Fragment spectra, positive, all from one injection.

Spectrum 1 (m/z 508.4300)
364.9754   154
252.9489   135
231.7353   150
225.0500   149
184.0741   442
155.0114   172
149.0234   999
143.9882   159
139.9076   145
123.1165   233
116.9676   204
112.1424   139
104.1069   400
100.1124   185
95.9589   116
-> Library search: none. No formula scored well. Low-mass fragments fit 123.1165 C9H15+, 104.1069 C5H14NO+, 100.1124 C6H14N+. Possible markers: 104.1069 (choline). Observed at 45.7 min.

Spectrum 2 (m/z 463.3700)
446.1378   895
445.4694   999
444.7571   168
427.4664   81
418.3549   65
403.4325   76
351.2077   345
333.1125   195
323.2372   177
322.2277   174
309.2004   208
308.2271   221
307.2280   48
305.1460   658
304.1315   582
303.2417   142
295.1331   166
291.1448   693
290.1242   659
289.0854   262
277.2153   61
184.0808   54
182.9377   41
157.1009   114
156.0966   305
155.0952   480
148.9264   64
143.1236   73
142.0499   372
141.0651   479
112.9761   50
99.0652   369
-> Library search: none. No formula scored well. Low-mass fragments fit 142.0499 C6H8NO3+, 141.0651 C6H9N2O2+. Observed at 45.9 min.

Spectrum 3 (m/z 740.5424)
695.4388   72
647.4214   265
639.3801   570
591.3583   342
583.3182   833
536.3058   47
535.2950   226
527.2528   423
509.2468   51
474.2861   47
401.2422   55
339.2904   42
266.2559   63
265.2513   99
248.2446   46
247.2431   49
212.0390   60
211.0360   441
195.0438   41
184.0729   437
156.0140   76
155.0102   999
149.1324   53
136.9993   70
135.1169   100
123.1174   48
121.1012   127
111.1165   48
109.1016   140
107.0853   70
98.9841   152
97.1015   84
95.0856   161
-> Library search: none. No formula scored well. Low-mass fragments fit 149.1324 C11H17+, 135.1169 C10H15+, 121.1012 C9H13+, 109.1016 C8H13+, 107.0853 C8H11+, 97.1015 C7H13+, 95.0856 C7H11+. Observed at 46.0 min.

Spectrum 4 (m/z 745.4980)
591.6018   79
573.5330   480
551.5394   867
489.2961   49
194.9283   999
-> Best ion formula, uncertain: C38H75NaO10P+. This scan alone may not settle the call. Observed at 46.1 min.

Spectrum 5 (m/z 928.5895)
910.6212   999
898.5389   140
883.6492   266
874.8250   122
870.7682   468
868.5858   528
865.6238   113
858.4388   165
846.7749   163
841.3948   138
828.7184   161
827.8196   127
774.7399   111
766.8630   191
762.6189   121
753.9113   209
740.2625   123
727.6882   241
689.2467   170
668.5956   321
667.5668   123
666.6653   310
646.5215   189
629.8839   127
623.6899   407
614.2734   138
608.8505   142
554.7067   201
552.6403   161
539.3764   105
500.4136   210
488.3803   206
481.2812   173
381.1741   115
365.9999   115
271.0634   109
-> Best ion formula, uncertain: C49H87NO13P+. Some main peaks are unassigned, so the spectrum may be mixed. Observed at 46.2 min.

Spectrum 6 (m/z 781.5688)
764.5576   333
737.5605   41
723.5969   101
719.7234   44
681.5579   72
641.5701   421 [C39H77O6+]
597.5342   48
583.5278   250 [C36H71O5+]
552.5043   69
551.6686   59
509.4936   48
491.5481   40
185.0097   113
184.0119   999 [C6H4N2O5+•]
-> Tentatively the lipid PS 34:0 (C40H78NO10P, [M+NH4]+). Confidence 0.59. Observed at 46.3 min.

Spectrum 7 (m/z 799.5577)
782.6865   63
781.6765   271
780.7076   49
740.5050   65
736.5848   51
723.6835   44
687.3856   44
627.6829   44
614.5686   406
613.8706   54
607.5608   66
552.5475   999
551.5470   116
462.3720   41 [C25H53NO4P+]
184.1048   125
-> Best ion formula, uncertain: C43H80N2O9P+. This ion alone may not settle the call. Confidence 0.50. Observed at 46.5 min.

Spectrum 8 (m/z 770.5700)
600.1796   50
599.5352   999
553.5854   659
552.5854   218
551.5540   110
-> Best ion formula, uncertain: C43H81NO8P+. This scan alone may not settle the call. Observed at 46.6 min.

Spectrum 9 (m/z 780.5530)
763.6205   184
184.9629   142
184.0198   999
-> Best ion formula, uncertain: C44H79NO8P+. Observed at 46.8 min.

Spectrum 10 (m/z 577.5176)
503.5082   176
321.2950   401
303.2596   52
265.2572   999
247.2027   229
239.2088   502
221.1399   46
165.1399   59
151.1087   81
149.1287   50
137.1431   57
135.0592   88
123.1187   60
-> Composition C37H69O4+; not identified further. This scan alone may not settle the call. Observed at 46.8 min.

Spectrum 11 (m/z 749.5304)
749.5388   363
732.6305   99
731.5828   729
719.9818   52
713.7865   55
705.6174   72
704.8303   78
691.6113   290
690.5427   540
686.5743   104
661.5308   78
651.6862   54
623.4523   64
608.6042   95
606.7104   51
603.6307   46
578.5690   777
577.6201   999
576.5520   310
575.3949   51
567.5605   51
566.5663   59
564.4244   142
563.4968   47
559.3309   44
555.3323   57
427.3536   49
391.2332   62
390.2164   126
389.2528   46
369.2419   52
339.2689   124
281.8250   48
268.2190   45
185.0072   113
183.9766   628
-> Best ion formula, uncertain: C40H78O10P+. This ion alone may not settle the call. Observed at 47.0 min.

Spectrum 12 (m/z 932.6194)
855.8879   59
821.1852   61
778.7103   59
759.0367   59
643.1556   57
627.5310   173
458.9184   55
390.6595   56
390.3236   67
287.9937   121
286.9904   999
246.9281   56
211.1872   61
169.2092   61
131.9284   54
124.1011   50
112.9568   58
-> Best ion formula, uncertain: C49H91NO13P+. This scan alone may not settle the call. Confidence 0.71. Observed at 47.2 min.

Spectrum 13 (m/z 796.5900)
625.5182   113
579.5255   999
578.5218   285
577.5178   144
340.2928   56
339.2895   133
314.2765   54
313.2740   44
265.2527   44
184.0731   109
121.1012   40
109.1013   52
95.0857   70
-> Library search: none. No formula scored well. Low-mass fragments fit 109.1013 C8H13+, 95.0857 C7H11+. Observed at 47.3 min.

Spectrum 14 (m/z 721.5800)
703.6235   269
186.0019   141
185.0025   331
184.0361   999 [C4H11NO5P+]
-> Tentatively the lipid SM 34:0;O3 (C39H81N2O7P, [M+H]+). This scan alone may not settle the call. Confidence 0.69. Observed at 47.3 min.

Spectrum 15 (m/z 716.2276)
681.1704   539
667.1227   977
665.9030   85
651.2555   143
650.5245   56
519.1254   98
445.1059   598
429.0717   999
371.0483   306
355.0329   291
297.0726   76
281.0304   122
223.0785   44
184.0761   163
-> Likely siloxane background ion. This scan alone may not settle the call. Confidence 0.93. Observed at 47.3 min.

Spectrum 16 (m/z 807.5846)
789.6361   209
744.3899   107
666.6143   46
653.5225   69
590.5156   45 [C37H68NO4+]
577.5399   231
525.2251   91
505.1781   43
231.0595   84
186.0016   82
184.9951   247 [C2H6N2O6P+]
184.0261   999
-> Likely the lipid PC 34:2;O2 (C42H80NO10P, [M+NH4]+). This scan alone may not settle the call. Confidence 0.74. Observed at 47.5 min.

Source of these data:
Source: Mus musculus
Instrument: LTQ Orbitrap Velos
Method: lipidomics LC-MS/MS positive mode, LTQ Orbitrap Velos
Time: 7 days
Material: lung
Data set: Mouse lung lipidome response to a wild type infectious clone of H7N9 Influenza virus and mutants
